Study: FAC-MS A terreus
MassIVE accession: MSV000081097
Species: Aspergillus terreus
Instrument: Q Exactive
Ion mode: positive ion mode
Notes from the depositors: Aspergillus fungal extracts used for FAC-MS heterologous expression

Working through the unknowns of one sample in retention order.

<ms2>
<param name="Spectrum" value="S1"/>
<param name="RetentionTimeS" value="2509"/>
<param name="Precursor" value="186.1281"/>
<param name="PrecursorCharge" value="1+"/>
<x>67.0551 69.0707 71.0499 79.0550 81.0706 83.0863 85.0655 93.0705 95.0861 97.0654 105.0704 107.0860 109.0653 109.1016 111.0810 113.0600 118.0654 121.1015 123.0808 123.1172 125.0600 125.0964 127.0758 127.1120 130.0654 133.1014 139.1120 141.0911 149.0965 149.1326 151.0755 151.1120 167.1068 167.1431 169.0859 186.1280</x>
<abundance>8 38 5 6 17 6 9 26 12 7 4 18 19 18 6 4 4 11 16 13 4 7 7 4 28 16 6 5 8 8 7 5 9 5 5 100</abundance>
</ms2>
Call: Fragments with one fitting formula: 133.1014 C10H13+, 130.0654 C9H8N+, 118.0654 C8H8N+, 107.0860 C8H11+, 105.0704 C8H9+, 93.0705 C7H9+. Commonly read as 130.0654 (indole methylene), though other structures fit. Formula: undetermined. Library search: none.

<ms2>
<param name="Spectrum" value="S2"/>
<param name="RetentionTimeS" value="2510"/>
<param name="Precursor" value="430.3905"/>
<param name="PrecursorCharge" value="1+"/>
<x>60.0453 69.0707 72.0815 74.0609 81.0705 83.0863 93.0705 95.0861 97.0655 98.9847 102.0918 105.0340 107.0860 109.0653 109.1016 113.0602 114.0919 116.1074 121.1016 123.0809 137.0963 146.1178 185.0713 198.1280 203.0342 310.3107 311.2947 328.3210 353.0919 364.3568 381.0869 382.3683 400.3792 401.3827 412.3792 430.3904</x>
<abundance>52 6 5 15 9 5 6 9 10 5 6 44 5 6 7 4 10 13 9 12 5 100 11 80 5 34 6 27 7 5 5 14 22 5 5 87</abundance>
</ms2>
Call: Fragments with one fitting formula: 146.1178 C7H16NO2+, 123.0809 C8H11O+, 121.1016 C9H13+, 116.1074 C6H14NO+, 114.0919 C6H12NO+, 109.1016 C8H13+, 109.0653 C7H9O+, 102.0918 C5H12NO+, 97.0655 C6H9O+, 95.0861 C7H11+, 93.0705 C7H9+, 81.0705 C6H9+. Formula: undetermined. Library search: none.

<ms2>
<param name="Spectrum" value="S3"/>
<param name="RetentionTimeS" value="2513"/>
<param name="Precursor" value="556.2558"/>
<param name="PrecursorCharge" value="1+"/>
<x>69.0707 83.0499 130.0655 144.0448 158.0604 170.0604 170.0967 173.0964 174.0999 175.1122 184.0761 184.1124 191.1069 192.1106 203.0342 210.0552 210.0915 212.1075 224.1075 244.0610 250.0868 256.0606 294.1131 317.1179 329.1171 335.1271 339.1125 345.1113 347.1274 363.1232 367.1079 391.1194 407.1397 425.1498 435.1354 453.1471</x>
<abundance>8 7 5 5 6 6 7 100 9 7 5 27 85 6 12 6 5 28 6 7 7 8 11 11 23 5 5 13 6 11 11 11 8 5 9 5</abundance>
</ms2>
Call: Fragments with one fitting formula: 170.0967 C12H12N+, 130.0655 C9H8N+. Formula: undetermined. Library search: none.

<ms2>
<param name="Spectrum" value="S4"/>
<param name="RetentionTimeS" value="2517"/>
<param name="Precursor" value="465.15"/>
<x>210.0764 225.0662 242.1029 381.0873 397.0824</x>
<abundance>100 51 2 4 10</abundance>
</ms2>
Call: Formula: undetermined. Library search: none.

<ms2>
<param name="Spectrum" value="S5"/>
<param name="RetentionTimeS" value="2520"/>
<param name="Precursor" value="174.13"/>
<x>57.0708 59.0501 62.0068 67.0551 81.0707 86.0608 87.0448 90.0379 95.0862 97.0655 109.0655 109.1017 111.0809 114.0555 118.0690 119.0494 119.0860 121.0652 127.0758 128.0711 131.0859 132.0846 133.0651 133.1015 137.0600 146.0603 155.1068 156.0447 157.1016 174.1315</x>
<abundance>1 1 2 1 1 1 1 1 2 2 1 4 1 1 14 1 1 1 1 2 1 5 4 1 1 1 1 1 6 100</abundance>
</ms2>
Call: Fragments with one fitting formula: 157.1016 C12H13+, 133.1015 C10H13+, 131.0859 C10H11+, 119.0860 C9H11+, 95.0862 C7H11+. Formula: undetermined. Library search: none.

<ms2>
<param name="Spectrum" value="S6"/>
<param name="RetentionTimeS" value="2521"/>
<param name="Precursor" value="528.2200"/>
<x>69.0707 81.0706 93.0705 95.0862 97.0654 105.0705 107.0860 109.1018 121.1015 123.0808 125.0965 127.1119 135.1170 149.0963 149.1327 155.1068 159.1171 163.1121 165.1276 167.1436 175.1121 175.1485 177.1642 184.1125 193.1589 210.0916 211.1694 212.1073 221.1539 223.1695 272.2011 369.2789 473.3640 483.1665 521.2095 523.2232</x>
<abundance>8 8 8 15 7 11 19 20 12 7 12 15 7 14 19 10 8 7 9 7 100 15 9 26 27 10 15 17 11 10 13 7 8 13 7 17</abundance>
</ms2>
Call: Fragments with one fitting formula: 167.1436 C11H19O+, 165.1276 C11H17O+, 163.1121 C11H15O+, 159.1171 C12H15+, 155.1068 C9H15O2+, 149.1327 C11H17+, 149.0963 C10H13O+, 135.1170 C10H15+, 127.1119 C8H15O+, 125.0965 C8H13O+, 123.0808 C8H11O+, 121.1015 C9H13+, 109.1018 C8H13+, 107.0860 C8H11+, 105.0705 C8H9+, 97.0654 C6H9O+, 95.0862 C7H11+, 93.0705 C7H9+. Formula: undetermined. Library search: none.

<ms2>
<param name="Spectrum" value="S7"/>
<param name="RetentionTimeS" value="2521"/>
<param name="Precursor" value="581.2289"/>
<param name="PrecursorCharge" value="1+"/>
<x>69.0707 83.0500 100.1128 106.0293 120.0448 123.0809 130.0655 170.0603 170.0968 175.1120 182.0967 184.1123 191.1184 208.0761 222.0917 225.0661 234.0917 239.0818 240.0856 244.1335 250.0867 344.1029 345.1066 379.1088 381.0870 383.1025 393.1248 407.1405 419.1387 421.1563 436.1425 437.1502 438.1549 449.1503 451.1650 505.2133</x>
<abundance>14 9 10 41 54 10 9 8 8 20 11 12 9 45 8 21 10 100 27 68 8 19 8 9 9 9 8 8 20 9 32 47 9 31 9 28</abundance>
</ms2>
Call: Fragments with one fitting formula: 170.0968 C12H12N+, 130.0655 C9H8N+, 123.0809 C8H11O+, 100.1128 C6H14N+. Formula: undetermined. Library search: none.

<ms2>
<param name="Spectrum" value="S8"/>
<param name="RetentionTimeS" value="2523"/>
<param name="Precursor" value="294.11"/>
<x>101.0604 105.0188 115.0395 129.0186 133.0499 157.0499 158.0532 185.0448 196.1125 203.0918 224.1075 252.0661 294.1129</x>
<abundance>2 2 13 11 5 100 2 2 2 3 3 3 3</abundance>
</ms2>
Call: Fragments with one fitting formula: 157.0499 C7H9O4+, 129.0186 C5H5O4+, 115.0395 C5H7O3+. Formula: undetermined. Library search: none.
